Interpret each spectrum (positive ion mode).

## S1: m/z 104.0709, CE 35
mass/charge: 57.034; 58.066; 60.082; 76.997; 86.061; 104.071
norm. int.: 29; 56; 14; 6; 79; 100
annotation: C3H5O+ (CH5NO lost); C3H8N+ (CH2O2 lost); C3H10N+ (CO2 lost); -; C4H8NO+ (H2O lost); precursor
Result: [M+H]+ of C4H9NO2; a weak lead is 3-aminoisobutanoic acid, CC(CN)C(=O)O or something close to it. Eluted at 10.3 min.
Possible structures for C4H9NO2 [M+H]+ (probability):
- 3-aminoisobutanoic acid, CC(CN)C(=O)O: 34%
- something else: 66%

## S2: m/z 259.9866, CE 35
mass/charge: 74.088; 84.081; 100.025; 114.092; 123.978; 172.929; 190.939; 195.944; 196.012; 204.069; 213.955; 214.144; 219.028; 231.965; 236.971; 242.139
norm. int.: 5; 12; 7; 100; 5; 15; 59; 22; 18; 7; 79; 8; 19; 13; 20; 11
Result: Likely inorganic or metal-containing ion. A better scan would help confirm this. Eluted at 10.4 min.

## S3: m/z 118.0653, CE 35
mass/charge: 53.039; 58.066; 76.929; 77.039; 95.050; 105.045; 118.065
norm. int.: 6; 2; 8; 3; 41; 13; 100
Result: Best ion formula, uncertain: C8H8N+. Eluted at 10.4 min.

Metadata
Mass spectrometer: Q Exactive
Study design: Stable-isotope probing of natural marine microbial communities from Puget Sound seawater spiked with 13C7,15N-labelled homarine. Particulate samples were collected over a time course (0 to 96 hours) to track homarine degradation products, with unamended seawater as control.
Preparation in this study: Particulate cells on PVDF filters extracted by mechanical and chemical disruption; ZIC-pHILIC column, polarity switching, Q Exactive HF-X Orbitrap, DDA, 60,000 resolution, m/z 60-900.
Run type: pooled QC
Method: HILIC positive mode DDA
This injection: chromatography: HILIC; SeQuant ZIC- pHILIC (150 x 2.1mm,5um)
Study: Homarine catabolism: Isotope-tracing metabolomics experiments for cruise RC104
